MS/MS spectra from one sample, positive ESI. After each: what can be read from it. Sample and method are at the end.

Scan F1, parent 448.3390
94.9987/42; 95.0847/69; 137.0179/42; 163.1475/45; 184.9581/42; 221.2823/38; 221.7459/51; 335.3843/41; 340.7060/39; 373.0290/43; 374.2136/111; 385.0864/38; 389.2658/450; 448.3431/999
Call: Tentative formulas, best first: C27H46NO4+, score 0.19. Mass differences fit C3H9N to 389.2658. Low-mass fragments fit 163.1475 C12H19+, 95.0847 C7H11+. Eluted at 1253 s.

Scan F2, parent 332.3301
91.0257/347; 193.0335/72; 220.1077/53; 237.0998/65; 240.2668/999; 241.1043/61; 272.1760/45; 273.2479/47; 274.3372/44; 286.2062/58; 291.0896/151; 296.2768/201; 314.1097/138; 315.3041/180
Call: Ion formula C23H42N+; adduct and structure open. Eluted at 1262 s.

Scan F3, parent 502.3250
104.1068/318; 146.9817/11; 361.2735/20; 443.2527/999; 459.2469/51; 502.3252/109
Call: Tentatively the lipid LPC O-16:1 (C24H50NO6P, [M+Na]+). Eluted at 1266 s.

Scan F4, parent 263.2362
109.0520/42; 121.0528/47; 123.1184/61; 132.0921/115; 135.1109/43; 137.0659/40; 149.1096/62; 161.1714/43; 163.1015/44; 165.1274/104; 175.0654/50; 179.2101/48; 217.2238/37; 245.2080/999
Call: Ion formula C18H31O+; adduct and structure open. This scan alone may not settle the call. Some main peaks are unassigned, so the spectrum may be mixed. Eluted at 1296 s.

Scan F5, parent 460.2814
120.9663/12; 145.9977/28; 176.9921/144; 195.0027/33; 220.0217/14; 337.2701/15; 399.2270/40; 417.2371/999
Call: Peaks explained: 417.2371 C19H39NaO6P+, 176.9921 C3H7NaO5P+. Tentatively the lipid LPE O-16:1 (C21H44NO6P, [M+Na]+). Eluted at 1302 s.

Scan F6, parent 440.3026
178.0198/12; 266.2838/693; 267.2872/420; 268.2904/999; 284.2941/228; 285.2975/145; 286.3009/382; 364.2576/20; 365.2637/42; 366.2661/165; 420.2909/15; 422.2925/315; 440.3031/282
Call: Ion formula C21H45NO6P+; adduct and structure open. The selected precursor is its M+2 isotope peak. Eluted at 1306 s.

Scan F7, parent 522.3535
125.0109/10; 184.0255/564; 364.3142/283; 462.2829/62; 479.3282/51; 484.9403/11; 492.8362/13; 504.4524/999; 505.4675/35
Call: Ion formula C26H53NO7P+; adduct and structure open. This scan alone may not settle the call. Some main peaks are unassigned, so the spectrum may be mixed. Eluted at 1322 s.

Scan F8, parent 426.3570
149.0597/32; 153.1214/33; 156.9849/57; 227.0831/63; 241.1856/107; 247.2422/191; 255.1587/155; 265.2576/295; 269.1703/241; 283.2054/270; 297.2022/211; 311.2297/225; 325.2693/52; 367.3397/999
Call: Best ion formula, uncertain: C25H48NO4+. Some main peaks are unassigned, so the spectrum may be mixed. Eluted at 1326 s.

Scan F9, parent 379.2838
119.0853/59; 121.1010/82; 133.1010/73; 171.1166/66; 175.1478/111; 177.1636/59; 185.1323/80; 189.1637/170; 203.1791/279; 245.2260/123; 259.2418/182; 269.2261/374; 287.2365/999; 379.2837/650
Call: Main product ions: 287.2365 C20H31O+, 269.2261 C20H29+, 259.2418 C19H31+, 203.1791 C15H23+. Ion C23H39O4+, likely [M+H]+ of C23H38O4; structure open. Eluted at 1326 s.

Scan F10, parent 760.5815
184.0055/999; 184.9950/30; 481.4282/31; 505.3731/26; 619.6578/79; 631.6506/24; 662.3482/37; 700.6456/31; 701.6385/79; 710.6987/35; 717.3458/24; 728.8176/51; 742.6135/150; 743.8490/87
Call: Best ion formula, uncertain: C42H83NO8P+. This scan alone may not settle the call. Eluted at 1350 s.

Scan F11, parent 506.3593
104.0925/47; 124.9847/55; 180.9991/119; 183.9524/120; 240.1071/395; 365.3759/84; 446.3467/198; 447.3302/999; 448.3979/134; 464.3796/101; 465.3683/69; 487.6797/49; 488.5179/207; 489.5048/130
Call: Best ion formula, uncertain: C26H53NO6P+. Eluted at 1383 s.

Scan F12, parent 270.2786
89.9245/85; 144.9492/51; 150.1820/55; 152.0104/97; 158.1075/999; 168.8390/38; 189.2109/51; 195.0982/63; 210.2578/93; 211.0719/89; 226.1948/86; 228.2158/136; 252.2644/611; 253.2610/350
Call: Best ion formula, uncertain: C17H36NO+. Some main peaks are unassigned, so the spectrum may be mixed. Eluted at 1404 s.

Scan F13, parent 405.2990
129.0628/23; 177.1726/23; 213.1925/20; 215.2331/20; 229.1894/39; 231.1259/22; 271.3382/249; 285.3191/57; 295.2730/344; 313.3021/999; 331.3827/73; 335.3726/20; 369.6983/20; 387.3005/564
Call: Ion formula C25H41O4+; adduct and structure open. This scan alone may not settle the call. Some main peaks are unassigned, so the spectrum may be mixed. Eluted at 1421 s.

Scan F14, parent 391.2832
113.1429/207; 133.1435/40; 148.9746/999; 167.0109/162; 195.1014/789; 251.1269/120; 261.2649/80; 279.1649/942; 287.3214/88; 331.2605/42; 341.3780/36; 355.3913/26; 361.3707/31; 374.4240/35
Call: Ion C24H39O4+, likely [M+H]+ of C24H38O4; structure open. Some main peaks are unassigned, so the spectrum may be mixed. Eluted at 1425 s.

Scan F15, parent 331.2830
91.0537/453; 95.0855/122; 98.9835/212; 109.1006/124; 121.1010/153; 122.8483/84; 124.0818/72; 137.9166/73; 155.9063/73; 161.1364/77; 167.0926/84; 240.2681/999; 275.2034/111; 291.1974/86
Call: Best ion formula, uncertain: C19H39O4+. The call may need more than this one scan. Eluted at 1431 s.

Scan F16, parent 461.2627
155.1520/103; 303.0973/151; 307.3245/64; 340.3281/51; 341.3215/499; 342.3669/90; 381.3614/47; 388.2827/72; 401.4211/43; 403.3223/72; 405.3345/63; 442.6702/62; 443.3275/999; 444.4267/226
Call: Ion formula C21H43NaO7P+; adduct and structure open. This scan alone may not settle the call. Some main peaks are unassigned, so the spectrum may be mixed. Eluted at 1464 s.

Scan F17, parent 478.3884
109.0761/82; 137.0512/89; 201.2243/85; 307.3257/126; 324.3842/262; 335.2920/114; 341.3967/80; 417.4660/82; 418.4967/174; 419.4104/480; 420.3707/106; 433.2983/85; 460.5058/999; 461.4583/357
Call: Best ion formula, uncertain: C29H52NO4+. This scan alone may not settle the call. Some main peaks are unassigned, so the spectrum may be mixed. Eluted at 1466 s.

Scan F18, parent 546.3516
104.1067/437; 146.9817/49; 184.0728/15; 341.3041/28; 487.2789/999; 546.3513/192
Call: Likely the lipid LPC 18:0 (C26H54NO7P, [M+Na]+). Eluted at 1497 s.

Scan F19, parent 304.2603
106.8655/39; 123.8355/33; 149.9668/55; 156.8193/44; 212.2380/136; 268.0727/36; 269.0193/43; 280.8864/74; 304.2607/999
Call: Ion formula C18H35NNaO+; adduct and structure open. Another ion of the same compound would help confirm this. Eluted at 1527 s.

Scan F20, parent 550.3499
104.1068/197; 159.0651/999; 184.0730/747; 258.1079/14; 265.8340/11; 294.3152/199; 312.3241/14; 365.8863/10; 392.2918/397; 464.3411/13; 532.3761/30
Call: [M+H]+ of C27H52NO8P; a weak lead is CCCCCCCCCCCCC=COCC(COP(=O)(O)OCCNC(=O)CCCCC)OC(C)=O or something close to it. Eluted at 1533 s.

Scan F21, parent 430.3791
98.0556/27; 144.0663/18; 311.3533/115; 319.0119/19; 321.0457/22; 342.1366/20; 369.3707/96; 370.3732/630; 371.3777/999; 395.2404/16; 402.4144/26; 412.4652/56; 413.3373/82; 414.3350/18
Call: Tentative formulas, best first: C25H53NO2P+, score 0.10. Eluted at 1543 s.

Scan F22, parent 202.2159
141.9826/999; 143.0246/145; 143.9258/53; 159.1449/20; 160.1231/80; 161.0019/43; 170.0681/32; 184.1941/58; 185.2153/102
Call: Best ion formula, uncertain: C12H28NO+. Some main peaks are unassigned, so the spectrum may be mixed. Eluted at 1549 s.

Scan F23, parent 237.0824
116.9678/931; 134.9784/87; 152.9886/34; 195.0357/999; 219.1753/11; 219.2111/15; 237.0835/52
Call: Reads as calcium adduct ion (CaC8H21O3S+). Eluted at 1551 s.

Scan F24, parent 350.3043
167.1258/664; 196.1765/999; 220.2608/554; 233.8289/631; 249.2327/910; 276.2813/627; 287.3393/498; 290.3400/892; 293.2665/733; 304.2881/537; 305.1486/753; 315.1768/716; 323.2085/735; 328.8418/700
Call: Best ion formula, uncertain: C22H40NO2+. Some main peaks are unassigned, so the spectrum may be mixed. Eluted at 1578 s.

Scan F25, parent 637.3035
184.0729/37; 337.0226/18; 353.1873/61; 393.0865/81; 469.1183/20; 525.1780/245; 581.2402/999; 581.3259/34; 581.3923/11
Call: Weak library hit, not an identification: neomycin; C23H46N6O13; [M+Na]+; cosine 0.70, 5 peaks. Tentative formulas, best first: C35H51KO6P+, score 0.20. Mass differences fit C4H8 to 581.2402. Eluted at 1585 s.

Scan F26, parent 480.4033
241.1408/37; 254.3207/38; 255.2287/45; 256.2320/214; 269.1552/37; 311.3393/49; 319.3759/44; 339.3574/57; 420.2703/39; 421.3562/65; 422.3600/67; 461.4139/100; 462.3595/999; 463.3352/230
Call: Best ion formula, uncertain: C29H54NO4+. This scan alone may not settle the call. Some main peaks are unassigned, so the spectrum may be mixed. Eluted at 1599 s.

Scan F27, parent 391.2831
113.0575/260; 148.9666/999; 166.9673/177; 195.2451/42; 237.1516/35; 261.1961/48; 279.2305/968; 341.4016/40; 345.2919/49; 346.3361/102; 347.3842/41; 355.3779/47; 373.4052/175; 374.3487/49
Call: Best ion formula, uncertain: C24H39O4+. Some main peaks are unassigned, so the spectrum may be mixed. Eluted at 1611 s.

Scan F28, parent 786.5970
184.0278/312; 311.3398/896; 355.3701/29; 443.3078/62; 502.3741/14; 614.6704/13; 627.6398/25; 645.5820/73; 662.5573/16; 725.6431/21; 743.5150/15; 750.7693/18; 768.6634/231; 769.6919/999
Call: Best ion formula, uncertain: C44H85NO8P+. Some main peaks are unassigned, so the spectrum may be mixed. Eluted at 1642 s.

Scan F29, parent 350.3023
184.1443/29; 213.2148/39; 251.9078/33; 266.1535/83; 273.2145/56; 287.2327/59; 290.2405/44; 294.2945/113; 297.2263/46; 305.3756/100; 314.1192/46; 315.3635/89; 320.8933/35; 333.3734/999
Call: Ion formula C20H41NNaO2+; adduct and structure open. Another ion of the same compound would help confirm this. Some main peaks are unassigned, so the spectrum may be mixed. Eluted at 1664 s.

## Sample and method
Source: Papio anubis
Instrument: LTQ Orbitrap Velos (Thermo Scientific)
Material: fetal cardiac tissue
Project: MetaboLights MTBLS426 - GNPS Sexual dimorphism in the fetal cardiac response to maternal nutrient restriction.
Tags: Papio anubis
